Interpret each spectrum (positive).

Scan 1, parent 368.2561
strong (>30%): 137.000 [C3H6O4P+] 211.073 [C7H16O5P+]
medium (5-30%): 81.070 [C6H9+] 95.086 [C7H11+] 155.010 [C3H8O5P+] 193.062 [C7H14O4P+] 267.135 [C11H24O5P+] 323.198 [C15H32O5P+ (C2H7N lost)]
weak (<5%): 69.070 [C5H9+] 101.071 109.101 [C8H13+] 193.122 [C12H17O2+] 277.216 324.202 351.254
What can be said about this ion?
Tentative composition C17H39NO5P+. Estimated probability 0.51. tR 247 s.

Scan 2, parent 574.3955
strong (>30%): 69.070 [C5H9+] 89.060 [C4H9O2+] 109.101 [C8H13+] 125.096 [C8H13O+] 133.086 [C6H13O3+] 189.112 [C9H17O4+] 227.128 [C12H19O4+] 245.138 [C12H21O5+]
medium (5-30%): 55.055 [C4H7+] 57.070 [C4H9+] 59.050 [C3H7O+] 67.055 [C5H7+] 71.086 [C5H11+] 73.029 [C3H5O2+] 81.070 [C6H9+] 83.086 [C6H11+] 87.044 [C4H7O2+] 93.070 [C7H9+] 95.086 [C7H11+] 97.065 [C6H9O+] 97.101 [C7H13+] 107.086 [C8H11+] 119.085 [C9H11+] 121.065 [C8H9O+] 121.101 [C9H13+] 123.080 [C8H11O+] 135.080 [C9H11O+] 143.107 [C8H15O2+] 149.060 [C9H9O2+] 149.096 [C10H13O+] 151.112 [C10H15O+] 177.112 [C8H17O4+] 228.131 277.216 [C18H29O2+] 399.239 [C21H35O7+] 447.345 [C28H47O4+]
Identity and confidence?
Tentative composition C30H56NO9+. A better scan would help confirm this. Estimated probability 0.70. tR 247 s.

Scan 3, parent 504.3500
strong (>30%): 97.101 [C7H13+] 125.096 [C8H13O+] 189.112 [C9H17O4+] 227.128 [C12H19O4+] 245.138 [C12H21O5+] 469.316 [C26H45O7+ (H2O + NH3 lost)]
medium (5-30%): 55.055 [C4H7+] 57.070 [C4H9+] 67.055 [C5H7+] 69.070 [C5H9+] 71.086 [C5H11+] 81.070 [C6H9+] 83.086 [C6H11+] 85.065 [C5H9O+] 89.060 [C4H9O2+] 93.070 [C7H9+] 95.086 [C7H11+] 99.081 [C6H11O+] 107.086 [C8H11+] 109.101 [C8H13+] 111.081 [C7H11O+] 119.086 [C9H11+] 121.101 [C9H13+] 123.117 [C9H15+] 127.112 [C8H15O+] 133.102 [C10H13+] 147.117 [C11H15+] 153.092 [C9H13O2+] 171.102 [C9H15O3+] 189.164 [C14H21+] 213.112 [C11H17O4+] 228.131 243.195 [C14H27O3+] 299.222 [C17H31O4+] 447.345 470.321
Annotation?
Tentative composition C26H50NO8+. tR 248 s.

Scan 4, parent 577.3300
strong (>30%): 71.086 [C5H11+] 87.044 [C4H7O2+] 89.060 133.086 227.127 [C12H19O4+] 577.335 [C28H45N6O7+ precursor]
medium (5-30%): 55.055 [C4H7+] 57.070 [C4H9+] 67.055 [C5H7+] 69.070 [C5H9+] 73.029 [C3H5O2+] 73.065 [C4H9O+] 80.055 81.070 [C6H9+] 83.086 [C6H11+] 85.101 [C6H13+] 90.063 93.070 [C7H9+] 95.086 [C7H11+] 97.101 [C7H13+] 102.068 107.085 [C8H11+] 109.101 [C8H13+] 111.080 [C7H11O+] 121.065 [C8H9O+] 121.101 [C9H13+] 123.081 [C8H11O+] 125.096 [C8H13O+] 131.070 [C6H11O3+] 147.080 [C10H11O+] 165.091 [C10H13O2+] 177.112 189.113 245.138 275.126 [C12H15N6O2+] 447.347 [C24H43N6O2+]
Annotation?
Tentative composition C28H45N6O7+. This spectrum alone may not be enough to confirm it. Estimated probability 0.54. tR 249 s.

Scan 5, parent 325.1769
strong (>30%): 138.979 [C2H4O5P+] 156.990 [C2H6O6P+] 213.052 [C6H14O6P+]
medium (5-30%): 57.070 [C4H9+] 81.070 [C6H9+] 95.086 [C7H11+] 98.984 [H4O4P+] 143.107 [C8H15O2+] 149.060 [C9H9O2+]
weak (<5%): 179.085 269.115 [C10H22O6P+ (C4H8 lost)]
What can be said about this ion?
Likely formula C14H29O6P ([M+H]+, ion C14H30O6P+). Class: Organic phosphonic acids and derivatives. Estimated probability 0.88. tR 249 s.

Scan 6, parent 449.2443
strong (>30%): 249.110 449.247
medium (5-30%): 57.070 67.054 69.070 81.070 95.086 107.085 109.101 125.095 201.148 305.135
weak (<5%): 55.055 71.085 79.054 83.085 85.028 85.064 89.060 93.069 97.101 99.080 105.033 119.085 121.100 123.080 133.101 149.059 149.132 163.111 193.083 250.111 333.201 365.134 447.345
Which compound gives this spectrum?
Fragments with one fitting formula: 119.085 C9H11+, 109.101 C8H13+, 107.085 C8H11+, 97.101 C7H13+, 95.086 C7H11+, 93.069 C7H9+, 89.060 C4H9O2+, 85.028 C4H5O2+, 83.085 C6H11+, 81.070 C6H9+, 71.085 C5H11+, 69.070 C5H9+, 67.054 C5H7+, 57.070 C4H9+, 55.055 C4H7+. tR 250 s.

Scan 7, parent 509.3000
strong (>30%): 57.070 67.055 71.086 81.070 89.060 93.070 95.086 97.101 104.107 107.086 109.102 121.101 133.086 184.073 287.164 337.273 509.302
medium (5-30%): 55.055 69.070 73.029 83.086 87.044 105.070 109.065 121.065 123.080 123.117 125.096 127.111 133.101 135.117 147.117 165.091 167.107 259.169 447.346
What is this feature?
Fragments with one fitting formula: 147.117 C11H15+, 135.117 C10H15+, 133.101 C10H13+, 123.117 C9H15+, 121.101 C9H13+, 109.102 C8H13+, 107.086 C8H11+, 105.070 C8H9+, 104.107 C5H14NO+, 97.101 C7H13+, 95.086 C7H11+, 93.070 C7H9+, 89.060 C4H9O2+, 87.044 C4H7O2+, 83.086 C6H11+, 81.070 C6H9+, 73.029 C3H5O2+, 71.086 C5H11+, 69.070 C5H9+, 67.055 C5H7+, 57.070 C4H9+, 55.055 C4H7+. Possible markers: 104.107 (choline), 89.060 (polyethylene glycol unit). tR 250 s.

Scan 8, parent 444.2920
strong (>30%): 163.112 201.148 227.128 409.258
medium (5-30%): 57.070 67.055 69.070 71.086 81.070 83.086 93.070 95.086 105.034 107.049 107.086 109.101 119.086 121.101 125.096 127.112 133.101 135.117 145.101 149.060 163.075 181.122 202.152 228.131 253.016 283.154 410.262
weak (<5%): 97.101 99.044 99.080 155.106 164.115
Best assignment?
Fragments with one fitting formula: 145.101 C11H13+, 135.117 C10H15+, 133.101 C10H13+, 121.101 C9H13+, 119.086 C9H11+, 109.101 C8H13+, 107.086 C8H11+, 95.086 C7H11+, 93.070 C7H9+, 83.086 C6H11+, 81.070 C6H9+, 71.086 C5H11+, 69.070 C5H9+, 67.055 C5H7+, 57.070 C4H9+. tR 251 s.

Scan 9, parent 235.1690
strong (>30%): 235.169 [C15H23O2+ precursor]
medium (5-30%): 57.070 [C4H9+ from *C(C)(C)C] 179.107 [C11H15O2+ from *c1cc(C=O)cc(C(C)(C)C)c1O]
weak (<5%): 71.086 [C5H11+] 81.070 [C6H9+] 95.085 [C7H11+] 99.080 [C6H11O+] 105.033 [C7H5O+ benzoyl] 123.044 [C7H7O2+] 180.110 217.195
Identity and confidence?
Likely 3,5-Ditert-butyl-4-hydroxybenzaldehyde, CC(C)(C)c1cc(C=O)cc(C(C)(C)C)c1O (C15H22O2, [M+H]+). Estimated probability 0.86. tR 251 s.
Chance of each structure for C15H22O2 [M+H]+: 3,5-Ditert-butyl-4-hydroxybenzaldehyde, CC(C)(C)c1cc(C=O)cc(C(C)(C)C)c1O (0.86); 3,5-Di-tert-butylsalicylaldehyde, CC(C)(C)c1cc(C=O)c(O)c(C(C)(C)C)c1 (0.06); other (0.08)

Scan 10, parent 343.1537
strong (>30%): 105.033 [C7H5O+] 163.075 [C10H11O2+]
medium (5-30%): 164.079
weak (<5%): 106.037
Which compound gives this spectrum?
Tentatively Di(propylene glycol) dibenzoate, CC(COCC(C)OC(=O)c1ccccc1)OC(=O)c1ccccc1 (C20H22O5, [M+H]+). Class: Benzene and substituted derivatives. Estimated probability 0.61. tR 252 s.
Chance of each structure for C20H22O5 [M+H]+: Di(propylene glycol) dibenzoate, CC(COCC(C)OC(=O)c1ccccc1)OC(=O)c1ccccc1 (0.61); 2-(2-benzoyloxypropoxy)propyl benzoate, CC(COC(=O)c1ccccc1)OCC(C)OC(=O)c1ccccc1 (0.11); 3-(3-benzoyloxypropoxy)propyl benzoate, O=C(OCCCOCCCOC(=O)c1ccccc1)c1ccccc1 (0.10); 2-(1-benzoyloxypropan-2-yloxy)propyl benzoate, CC(COC(=O)c1ccccc1)OC(C)COC(=O)c1ccccc1 (0.09); other (0.09)

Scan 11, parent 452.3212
strong (>30%): 89.060 [C4H9O2+] 145.122 [C8H17O2+ from *CCOCCOCCCC] 155.070 [C8H11O3+] 163.133 [C8H19O3+ from *OCCOCCOCCCC] 217.107 [C10H17O5+] 317.196
medium (5-30%): 55.055 [C4H7+] 57.070 [C4H9+ from *CCCC] 101.096 [C6H13O+ from *CCOCCCC] 107.070 [C4H11O3+] 111.044 [C6H7O2+] 146.126 156.074 157.086 [C8H13O3+] 164.136 173.081 [C8H13O4+] 255.159 261.133 273.169 318.199
weak (<5%): 83.086 [C6H11+]
Which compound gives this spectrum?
Likely Bis[2-(2-butoxyethoxy)ethyl] hexandioate, CCCCOCCOCCOC(=O)CCCCC(=O)OCCOCCOCCCC (C22H42O8, [M+NH4]+). Estimated probability 0.71. tR 254 s.
Chance of each structure for C22H42O8 [M+NH4]+: Bis[2-(2-butoxyethoxy)ethyl] hexandioate, CCCCOCCOCCOC(=O)CCCCC(=O)OCCOCCOCCCC (0.71); bis[2-(2-butoxyethoxy)ethyl] 2-propylpropanedioate, CCCCOCCOCCOC(=O)C(CCC)C(=O)OCCOCCOCCCC (0.03); other (0.26)

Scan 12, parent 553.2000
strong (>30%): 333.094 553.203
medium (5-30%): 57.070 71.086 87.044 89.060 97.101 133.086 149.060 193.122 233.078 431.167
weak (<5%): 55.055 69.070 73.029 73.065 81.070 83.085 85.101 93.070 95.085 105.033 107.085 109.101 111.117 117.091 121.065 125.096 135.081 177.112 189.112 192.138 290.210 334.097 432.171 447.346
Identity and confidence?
Fragments with one fitting formula: 111.117 C8H15+, 109.101 C8H13+, 107.085 C8H11+, 97.101 C7H13+, 95.085 C7H11+, 89.060 C4H9O2+, 87.044 C4H7O2+, 85.101 C6H13+, 83.085 C6H11+, 81.070 C6H9+, 73.029 C3H5O2+, 71.086 C5H11+, 69.070 C5H9+, 57.070 C4H9+, 55.055 C4H7+. Possible markers: 89.060 (polyethylene glycol unit). tR 257 s.

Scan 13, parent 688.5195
strong (>30%): 57.070 [C4H9+] 71.086 [C5H11+] 89.060 [C4H9O2+] 133.086 [C6H13O3+]
medium (5-30%): 73.065 [C4H9O+] 85.101 [C6H13+] 87.044 [C4H7O2+] 97.101 [C7H13+] 99.117 [C7H15+] 111.117 [C8H15+] 117.091 [C6H13O2+] 177.112 [C8H17O4+] 447.347
weak (<5%): 69.070 [C5H9+]
What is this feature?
Tentatively CCCCCCCCCCCCOCCOCCOCCOCCOCCOCCOCCOCCOCCOCCOCCO or a related isomer (C34H70O12, [M+NH4]+). Class: Organooxygen compounds. Estimated probability 0.57. tR 261 s.
Chance of each structure for C34H70O12 [M+NH4]+: CCCCCCCCCCCCOCCOCCOCCOCCOCCOCCOCCOCCOCCOCCOCCO (0.57); other (0.43)

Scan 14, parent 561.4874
strong (>30%): 105.034 [C7H5O+] 149.060 [C9H9O2+] 163.075 [C10H11O2+]
medium (5-30%): 89.060 193.086 [C11H13O3+] 365.160 561.487 [C36H65O4+ precursor]
weak (<5%): 81.070 [C6H9+] 95.086 [C7H11+] 127.075 [C7H11O2+]
Identity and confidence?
Tentative composition C36H65O4+. Estimated probability 0.56. tR 263 s.

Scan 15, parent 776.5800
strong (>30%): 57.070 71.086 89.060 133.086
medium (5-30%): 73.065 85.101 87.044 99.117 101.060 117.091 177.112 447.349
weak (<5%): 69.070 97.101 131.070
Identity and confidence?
Fragments with one fitting formula: 99.117 C7H15+, 89.060 C4H9O2+, 87.044 C4H7O2+, 85.101 C6H13+, 73.065 C4H9O+, 71.086 C5H11+, 57.070 C4H9+. Possible markers: 89.060 (polyethylene glycol unit). tR 263 s.

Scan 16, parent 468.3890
strong (>30%): 57.070 [C4H9+] 71.086 [C5H11+] 85.101 [C6H13+] 89.060 133.086
medium (5-30%): 69.070 [C5H9+] 83.086 [C6H11+] 97.101 [C7H13+] 99.117 [C7H15+] 111.117 [C8H15+] 177.112 283.175 [C12H27O7+] 447.347 451.363 [C24H51O7+ (NH3 lost)] 452.366
weak (<5%): 149.060 [C9H9O2+]
Identity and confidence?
Tentatively Hexaethylene glycol monododecyl ether, CCCCCCCCCCCCOCCOCCOCCOCCOCCOCCO or a related isomer (C24H50O7, [M+NH4]+). Class: Organooxygen compounds. Estimated probability 0.57. tR 264 s.
Chance of each structure for C24H50O7 [M+NH4]+: Hexaethylene glycol monododecyl ether, CCCCCCCCCCCCOCCOCCOCCOCCOCCOCCO (0.57); other (0.43)

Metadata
Source: Homo sapiens
MS platform: Q Exactive
Sample metadata: time: day 2; material: feces; extract: ethanol-water (9:1); method: C18 reverse phase, positive ESI, Q Exactive
Keywords: SEED, untargeted metabolomics, fecal
